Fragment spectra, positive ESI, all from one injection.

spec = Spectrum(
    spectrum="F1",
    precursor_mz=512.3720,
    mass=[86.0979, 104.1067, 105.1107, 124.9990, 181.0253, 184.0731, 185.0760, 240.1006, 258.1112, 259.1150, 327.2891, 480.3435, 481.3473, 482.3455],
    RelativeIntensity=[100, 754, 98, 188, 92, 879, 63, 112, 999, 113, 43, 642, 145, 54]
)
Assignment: Likely formula C25H54NO7P ([M+H]+, ion C25H55NO7P+). Likely class: Glycerophospholipids. Retention time: 7.1 min.
Structure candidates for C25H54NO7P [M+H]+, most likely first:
- 1-O-(2-methoxyhexadecyl)-glycerol-3-phosphocholine, CCCCCCCCCCCCCCC(COCC(O)COP(=O)([O-])OCC[N+](C)(C)C)OC: 0.23
- CCCCCCCCCCCCCCCC(OC)OCC(O)COP(=O)([O-])OCC[N+](C)(C)C (in silico): 0.13
- something else: 0.64
Peaks:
- 480.3435 C24H51NO6P+
- 327.2891 C20H39O3+
- 181.0253 C5H10O5P+
- 124.9990 C2H6O4P+
- 104.1067 C5H14NO+

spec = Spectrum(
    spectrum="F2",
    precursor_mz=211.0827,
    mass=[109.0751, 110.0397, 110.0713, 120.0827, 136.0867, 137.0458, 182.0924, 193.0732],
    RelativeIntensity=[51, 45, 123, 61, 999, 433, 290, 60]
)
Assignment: Likely formula C8H10N4O3 ([M+H]+, ion C8H11N4O3+). Retention time: 0.4 min.
Peaks:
- 137.0458 C5H5N4O+
- 136.0867 C7H10N3+
- 110.0713 C5H8N3+
- 109.0751 C6H9N2+

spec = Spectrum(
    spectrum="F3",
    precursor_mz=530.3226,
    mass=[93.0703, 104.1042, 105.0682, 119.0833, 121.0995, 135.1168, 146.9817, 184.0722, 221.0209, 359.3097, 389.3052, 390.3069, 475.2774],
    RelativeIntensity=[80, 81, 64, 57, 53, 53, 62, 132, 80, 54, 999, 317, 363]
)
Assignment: The ion is C27H49NO7P+. Likely class: Glycerophospholipids. A better scan would help confirm this. Retention time: 7.1 min.
Peaks:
- 389.3052 C25H41O3+
- 221.0209 C7H10O6P+
- 135.1168 C10H15+
- 93.0703 C7H9+

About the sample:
Source given for the study: food metagenome
Mass spectrometer: maXis
Material: beef
Extract: ethanol
Method: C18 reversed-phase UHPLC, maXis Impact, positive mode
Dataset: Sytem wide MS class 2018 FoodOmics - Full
